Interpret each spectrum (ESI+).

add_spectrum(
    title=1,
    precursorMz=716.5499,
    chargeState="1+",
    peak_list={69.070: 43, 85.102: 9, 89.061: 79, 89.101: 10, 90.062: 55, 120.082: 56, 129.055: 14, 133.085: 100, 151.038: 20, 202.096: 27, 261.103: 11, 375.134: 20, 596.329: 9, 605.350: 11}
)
Ion formula probably C36H78NO12+. Observed at 5.8 min.

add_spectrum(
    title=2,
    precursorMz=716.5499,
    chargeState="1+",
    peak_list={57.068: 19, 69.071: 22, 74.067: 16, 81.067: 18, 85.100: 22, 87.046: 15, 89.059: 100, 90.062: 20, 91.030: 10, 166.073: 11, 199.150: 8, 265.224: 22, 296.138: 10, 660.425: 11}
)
C36H78NO12+; most likely C36H74O12 as [M+NH4]+. No structure assigned. Observed at 5.8 min.

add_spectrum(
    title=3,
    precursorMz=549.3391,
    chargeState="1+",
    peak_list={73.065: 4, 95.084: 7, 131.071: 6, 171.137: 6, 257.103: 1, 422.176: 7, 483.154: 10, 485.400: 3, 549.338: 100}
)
C29H50NaO8+; most likely C29H50O8 as [M+Na]+. No structure assigned. This ion alone may not settle the call. Observed at 5.8 min.

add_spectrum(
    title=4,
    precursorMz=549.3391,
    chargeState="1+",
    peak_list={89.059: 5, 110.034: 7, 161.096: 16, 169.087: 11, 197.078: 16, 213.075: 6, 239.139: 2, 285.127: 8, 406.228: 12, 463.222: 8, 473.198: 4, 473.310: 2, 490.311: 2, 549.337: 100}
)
Composition C29H50NaO8+; not identified further. This ion alone may not settle the call. Observed at 5.8 min.

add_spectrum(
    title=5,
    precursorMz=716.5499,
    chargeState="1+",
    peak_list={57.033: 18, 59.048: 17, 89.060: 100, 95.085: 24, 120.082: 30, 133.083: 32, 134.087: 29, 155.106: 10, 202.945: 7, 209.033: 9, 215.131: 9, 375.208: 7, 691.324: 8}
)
Ion formula probably C36H78NO12+. This scan alone may not settle the call. Observed at 5.8 min.

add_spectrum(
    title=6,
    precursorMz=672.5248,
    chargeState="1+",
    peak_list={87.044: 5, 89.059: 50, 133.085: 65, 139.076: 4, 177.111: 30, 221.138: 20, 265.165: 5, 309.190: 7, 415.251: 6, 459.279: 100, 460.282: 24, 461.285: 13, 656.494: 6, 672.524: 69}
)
C34H74NO11+; most likely C34H70O11 as [M+NH4]+. No structure assigned. This scan alone may not settle the call. Observed at 5.8 min.
Chance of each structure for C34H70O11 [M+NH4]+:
- CCCCCCCCCCCCCCOCCOCCOCCOCCOCCOCCOCCOCCOCCOCCO (0.42)
- CCCCCCCOCCOCCOCCOCCOCCOCCOCCOCCOCCOCCOCCCCCCC (0.13)
- CCCCCCCCOCCOCCOCCOCCOCCOCCOCCOCCOCCOCCOCCCCCC (0.06)
- CCCCCCCCCCOCCOCCOCCOCCOCCOCCOCCOCCOCCOCCOCCCC (0.03)
- none of these (0.36)

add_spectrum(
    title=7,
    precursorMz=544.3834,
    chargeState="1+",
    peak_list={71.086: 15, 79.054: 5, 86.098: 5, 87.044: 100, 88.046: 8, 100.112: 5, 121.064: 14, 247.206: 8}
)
Tentatively CCCCCCCCCc1ccc(OCCOCCOCCOCCOCCOCCOC(C)=O)cc1 (C29H50O8, [M+NH4]+). Likely class: Phenol ethers. Observed at 5.9 min.
Chance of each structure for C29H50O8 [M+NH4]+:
- CCCCCCCCCc1ccc(OCCOCCOCCOCCOCCOCCOC(C)=O)cc1 (0.65)
- CCCCCCCCCc1ccc(OCCOCCOCCOCCOCCOCCOCC=O)cc1 (0.03)
- none of these (0.32)

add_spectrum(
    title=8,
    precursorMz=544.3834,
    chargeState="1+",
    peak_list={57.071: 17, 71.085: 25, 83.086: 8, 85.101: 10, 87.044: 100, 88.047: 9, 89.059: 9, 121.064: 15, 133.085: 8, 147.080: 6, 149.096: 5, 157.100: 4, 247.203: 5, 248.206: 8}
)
Tentatively CCCCCCCCCc1ccc(OCCOCCOCCOCCOCCOCCOC(C)=O)cc1 (C29H50O8, [M+NH4]+). Likely class: Phenol ethers. Observed at 5.9 min.
Chance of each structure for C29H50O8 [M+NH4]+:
- CCCCCCCCCc1ccc(OCCOCCOCCOCCOCCOCCOC(C)=O)cc1 (0.65)
- CCCCCCCCCc1ccc(OCCOCCOCCOCCOCCOCCOCC=O)cc1 (0.03)
- none of these (0.32)

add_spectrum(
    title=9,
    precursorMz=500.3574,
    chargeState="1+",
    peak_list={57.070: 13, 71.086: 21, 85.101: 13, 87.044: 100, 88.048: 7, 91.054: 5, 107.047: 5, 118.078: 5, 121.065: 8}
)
C27H50NO7+; most likely C27H46O7 as [M+NH4]+. No structure assigned. Likely class: Phenol ethers. Observed at 5.9 min.
Chance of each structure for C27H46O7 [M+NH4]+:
- CCCCCCCCCc1ccc(OCCOCCOCCOCCOCCOC(C)=O)cc1 (0.50)
- none of these (0.50)

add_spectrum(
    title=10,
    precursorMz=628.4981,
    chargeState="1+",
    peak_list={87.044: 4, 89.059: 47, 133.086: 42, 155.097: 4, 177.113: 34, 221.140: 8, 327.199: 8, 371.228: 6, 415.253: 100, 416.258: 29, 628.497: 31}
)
C32H70NO10+; most likely C32H66O10 as [M+NH4]+. No structure assigned. Likely class: Organooxygen compounds. Observed at 5.9 min.
Chance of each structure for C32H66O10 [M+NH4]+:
- CCCCCCCCCCCCCCOCCOCCOCCOCCOCCOCCOCCOCCOCCO (0.29)
- CCCCCCCCCCCCC(C)OCCOCCOCCOCCOCCOCCOCCOCCOCCO (in silico) (0.04)
- none of these (0.67)

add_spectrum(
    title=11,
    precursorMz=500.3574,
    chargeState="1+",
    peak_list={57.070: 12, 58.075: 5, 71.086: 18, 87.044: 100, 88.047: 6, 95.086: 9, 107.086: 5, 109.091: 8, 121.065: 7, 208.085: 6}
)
C27H50NO7+; most likely C27H46O7 as [M+NH4]+. No structure assigned. Likely class: Phenol ethers. Observed at 5.9 min.
Chance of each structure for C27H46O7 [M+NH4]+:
- CCCCCCCCCc1ccc(OCCOCCOCCOCCOCCOC(C)=O)cc1 (0.50)
- none of these (0.50)

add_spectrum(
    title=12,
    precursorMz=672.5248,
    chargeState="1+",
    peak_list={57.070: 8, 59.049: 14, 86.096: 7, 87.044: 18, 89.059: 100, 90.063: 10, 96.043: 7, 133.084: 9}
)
Tentatively CCCCCCCCCCCOCC(C)OCC(C)OCC(C)OCCOCCOCCOCCOCCOCCOCCO or a related isomer (C34H70O11, [M+NH4]+). Likely class: Organooxygen compounds. Observed at 6.0 min.
Chance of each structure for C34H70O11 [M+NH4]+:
- CCCCCCCCCCCCCCOCCOCCOCCOCCOCCOCCOCCOCCOCCOCCO (0.15)
- CCCCCCCCCCCOCC(C)OCC(C)OCC(C)OCCOCCOCCOCCOCCOCCOCCO (0.04)
- CCCCCCCCCCCCOCC(C)OCC(C)OCCOCCOCCOCCOCCOCCOCCOCCO (in silico) (0.03)
- none of these (0.78)

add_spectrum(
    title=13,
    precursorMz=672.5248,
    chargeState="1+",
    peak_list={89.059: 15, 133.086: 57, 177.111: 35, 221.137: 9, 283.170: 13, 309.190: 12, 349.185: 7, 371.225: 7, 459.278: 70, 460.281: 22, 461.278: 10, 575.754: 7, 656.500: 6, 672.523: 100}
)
Ion formula probably C34H74NO11+. Observed at 6.0 min.

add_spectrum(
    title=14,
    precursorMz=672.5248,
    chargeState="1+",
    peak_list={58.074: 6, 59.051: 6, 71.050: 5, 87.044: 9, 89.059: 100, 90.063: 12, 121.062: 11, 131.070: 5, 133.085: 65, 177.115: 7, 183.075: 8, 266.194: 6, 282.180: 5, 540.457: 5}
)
Tentatively CCCCCCCCCCCOCC(C)OCC(C)OCC(C)OCCOCCOCCOCCOCCOCCOCCO or a related isomer (C34H70O11, [M+NH4]+). Likely class: Organooxygen compounds. This scan alone may not settle the call. Observed at 6.0 min.
Chance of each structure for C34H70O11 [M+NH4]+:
- CCCCCCCCCCCCCCOCCOCCOCCOCCOCCOCCOCCOCCOCCOCCO (0.12)
- CCCCCCCCCCCOCC(C)OCC(C)OCC(C)OCCOCCOCCOCCOCCOCCOCCO (0.03)
- CCCCCCCCCCCCOCC(C)OCC(C)OCCOCCOCCOCCOCCOCCOCCOCCO (in silico) (0.03)
- none of these (0.82)

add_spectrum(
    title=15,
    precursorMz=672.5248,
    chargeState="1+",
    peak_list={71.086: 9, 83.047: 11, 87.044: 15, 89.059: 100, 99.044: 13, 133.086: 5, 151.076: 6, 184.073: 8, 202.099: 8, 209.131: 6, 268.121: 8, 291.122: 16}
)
Ion formula probably C34H74NO11+. Observed at 6.0 min.
Chance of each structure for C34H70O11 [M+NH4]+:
- CCCCCCCCCCCCCCOCCOCCOCCOCCOCCOCCOCCOCCOCCOCCO (0.30)
- none of these (0.70)

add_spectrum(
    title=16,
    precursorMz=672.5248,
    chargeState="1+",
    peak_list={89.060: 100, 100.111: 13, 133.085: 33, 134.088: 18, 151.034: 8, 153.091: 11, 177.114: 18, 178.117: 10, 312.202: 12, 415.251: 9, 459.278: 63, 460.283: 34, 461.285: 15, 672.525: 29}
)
Ion formula probably C34H74NO11+. Observed at 6.0 min.
Chance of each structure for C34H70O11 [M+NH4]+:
- CCCCCCCCCCCCCCOCCOCCOCCOCCOCCOCCOCCOCCOCCOCCO (0.13)
- none of these (0.87)

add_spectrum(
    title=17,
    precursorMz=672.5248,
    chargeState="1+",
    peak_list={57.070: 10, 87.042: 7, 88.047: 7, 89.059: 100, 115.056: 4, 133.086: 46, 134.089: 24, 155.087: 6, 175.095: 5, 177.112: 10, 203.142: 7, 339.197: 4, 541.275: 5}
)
Tentatively CCCCCCCCCCCCCCOCCOCCOCCOCCOCCOCCOCCOCCOCCOCCO or a related isomer (C34H70O11, [M+NH4]+). Likely class: Organooxygen compounds. Observed at 6.0 min.
Chance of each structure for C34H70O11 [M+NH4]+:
- CCCCCCCCCCCCCCOCCOCCOCCOCCOCCOCCOCCOCCOCCOCCO (0.53)
- none of these (0.47)

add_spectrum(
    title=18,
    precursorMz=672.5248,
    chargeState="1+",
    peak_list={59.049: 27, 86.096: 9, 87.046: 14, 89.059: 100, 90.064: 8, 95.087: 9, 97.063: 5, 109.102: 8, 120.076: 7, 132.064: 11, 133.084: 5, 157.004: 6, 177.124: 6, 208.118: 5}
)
C34H74NO11+; most likely C34H70O11 as [M+NH4]+. No structure assigned. Observed at 6.0 min.
Chance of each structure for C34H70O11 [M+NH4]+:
- CCCCCCCCCCCCCCOCCOCCOCCOCCOCCOCCOCCOCCOCCOCCO (0.37)
- CCCCCCCCCCCCCOCCOCCOCCOCCOCCOCCOCCOCCOCCOCCCO (0.04)
- none of these (0.59)

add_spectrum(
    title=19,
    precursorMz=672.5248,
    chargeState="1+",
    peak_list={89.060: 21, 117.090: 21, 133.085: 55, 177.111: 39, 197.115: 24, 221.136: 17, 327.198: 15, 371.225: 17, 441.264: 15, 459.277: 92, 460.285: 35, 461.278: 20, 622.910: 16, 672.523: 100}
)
Composition C34H74NO11+; not identified further. This scan alone may not settle the call. Observed at 6.1 min.

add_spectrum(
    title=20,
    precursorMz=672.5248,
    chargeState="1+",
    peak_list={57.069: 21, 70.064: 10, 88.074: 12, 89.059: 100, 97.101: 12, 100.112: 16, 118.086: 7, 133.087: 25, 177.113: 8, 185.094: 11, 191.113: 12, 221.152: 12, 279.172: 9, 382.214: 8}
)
C34H74NO11+; most likely C34H70O11 as [M+NH4]+. No structure assigned. Observed at 6.1 min.
Chance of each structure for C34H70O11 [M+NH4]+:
- CCCCCCCCCCCCCCOCCOCCOCCOCCOCCOCCOCCOCCOCCOCCO (0.38)
- none of these (0.62)

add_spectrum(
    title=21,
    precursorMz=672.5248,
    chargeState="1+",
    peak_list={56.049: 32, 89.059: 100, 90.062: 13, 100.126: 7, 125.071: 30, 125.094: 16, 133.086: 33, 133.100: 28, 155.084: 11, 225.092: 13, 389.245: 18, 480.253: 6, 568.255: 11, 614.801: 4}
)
Ion formula probably C34H74NO11+. Observed at 6.1 min.

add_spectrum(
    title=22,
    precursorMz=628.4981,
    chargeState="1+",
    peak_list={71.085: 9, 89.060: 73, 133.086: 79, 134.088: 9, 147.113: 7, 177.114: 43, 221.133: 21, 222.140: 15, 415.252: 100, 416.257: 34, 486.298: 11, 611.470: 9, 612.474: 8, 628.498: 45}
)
C32H70NO10+; most likely C32H66O10 as [M+NH4]+. No structure assigned. Likely class: Organooxygen compounds. Observed at 6.1 min.
Chance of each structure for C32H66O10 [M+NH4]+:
- CCCCCCCCCCCCCCOCCOCCOCCOCCOCCOCCOCCOCCOCCO (0.28)
- CCCCCCCCCCCCC(C)OCCOCCOCCOCCOCCOCCOCCOCCOCCO (in silico) (0.04)
- none of these (0.68)

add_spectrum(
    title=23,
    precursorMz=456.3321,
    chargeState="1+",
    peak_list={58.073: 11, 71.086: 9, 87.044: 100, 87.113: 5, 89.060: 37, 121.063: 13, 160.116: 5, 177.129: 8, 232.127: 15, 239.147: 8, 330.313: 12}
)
Ion formula probably C25H46NO6+. Observed at 6.1 min.

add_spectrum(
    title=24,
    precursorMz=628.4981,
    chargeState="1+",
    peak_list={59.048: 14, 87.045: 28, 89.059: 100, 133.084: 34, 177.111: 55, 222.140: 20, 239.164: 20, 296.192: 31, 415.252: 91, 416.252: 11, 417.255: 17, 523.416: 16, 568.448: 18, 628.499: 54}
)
C32H70NO10+; most likely C32H66O10 as [M+NH4]+. No structure assigned. Likely class: Organooxygen compounds. Observed at 6.1 min.
Chance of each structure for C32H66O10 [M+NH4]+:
- CCCCCCCCCCCCCCOCCOCCOCCOCCOCCOCCOCCOCCOCCO (0.45)
- CCCCCCCCCCCCOCCCCOCCOCCOCCOCCOCCOCCOCCOCCO (0.04)
- none of these (0.51)

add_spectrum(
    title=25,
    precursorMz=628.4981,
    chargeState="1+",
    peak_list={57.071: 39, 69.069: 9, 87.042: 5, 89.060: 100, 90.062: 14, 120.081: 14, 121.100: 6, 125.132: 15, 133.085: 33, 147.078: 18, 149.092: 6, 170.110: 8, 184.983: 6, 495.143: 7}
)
C32H70NO10+; most likely C32H66O10 as [M+NH4]+. No structure assigned. Observed at 6.1 min.
Chance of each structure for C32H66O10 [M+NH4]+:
- CCCCCCCCCCCCCCOCCOCCOCCOCCOCCOCCOCCOCCOCCO (0.38)
- none of these (0.62)

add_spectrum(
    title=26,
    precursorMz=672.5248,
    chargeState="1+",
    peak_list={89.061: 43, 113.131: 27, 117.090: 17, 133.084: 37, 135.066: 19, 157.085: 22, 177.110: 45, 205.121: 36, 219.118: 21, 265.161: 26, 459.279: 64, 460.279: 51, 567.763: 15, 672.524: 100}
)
Ion formula probably C34H74NO11+. This scan alone may not settle the call. Observed at 6.1 min.

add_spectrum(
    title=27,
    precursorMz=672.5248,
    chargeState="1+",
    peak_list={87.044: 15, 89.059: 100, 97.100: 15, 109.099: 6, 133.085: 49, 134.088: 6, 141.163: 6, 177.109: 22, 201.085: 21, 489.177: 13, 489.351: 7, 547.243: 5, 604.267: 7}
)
C34H74NO11+; most likely C34H70O11 as [M+NH4]+. No structure assigned. Likely class: Organooxygen compounds. This scan alone may not settle the call. Observed at 6.1 min.
Chance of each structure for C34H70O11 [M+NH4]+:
- CCCCCCCCCCCCCCOCCOCCOCCOCCOCCOCCOCCOCCOCCOCCO (0.12)
- CCCCCCCCCCCOCC(C)OCC(C)OCC(C)OCCOCCOCCOCCOCCOCCOCCO (0.03)
- CCCCCCCCCCCCOCC(C)OCC(C)OCCOCCOCCOCCOCCOCCOCCOCCO (in silico) (0.03)
- none of these (0.82)

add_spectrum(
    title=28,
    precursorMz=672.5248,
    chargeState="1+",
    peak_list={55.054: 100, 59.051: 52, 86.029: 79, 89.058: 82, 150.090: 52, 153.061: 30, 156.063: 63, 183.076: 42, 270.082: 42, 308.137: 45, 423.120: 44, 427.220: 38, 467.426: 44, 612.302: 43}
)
Ion formula probably C34H74NO11+. This scan alone may not settle the call. Observed at 6.1 min.

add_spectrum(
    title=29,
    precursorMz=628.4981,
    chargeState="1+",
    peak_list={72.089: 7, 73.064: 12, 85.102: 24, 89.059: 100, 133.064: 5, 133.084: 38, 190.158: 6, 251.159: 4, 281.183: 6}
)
Tentatively CCCCCCCCCCCCCCOCCOCCOCCOCCOCCOCCOCCOCCOCCO or a related isomer (C32H66O10, [M+NH4]+). Likely class: Organooxygen compounds. Observed at 6.1 min.
Chance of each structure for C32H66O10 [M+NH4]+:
- CCCCCCCCCCCCCCOCCOCCOCCOCCOCCOCCOCCOCCOCCO (0.64)
- none of these (0.36)

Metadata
Organism or sample type: Tunicata
MS platform: 6545 Q-TOF LC/MS
Preparation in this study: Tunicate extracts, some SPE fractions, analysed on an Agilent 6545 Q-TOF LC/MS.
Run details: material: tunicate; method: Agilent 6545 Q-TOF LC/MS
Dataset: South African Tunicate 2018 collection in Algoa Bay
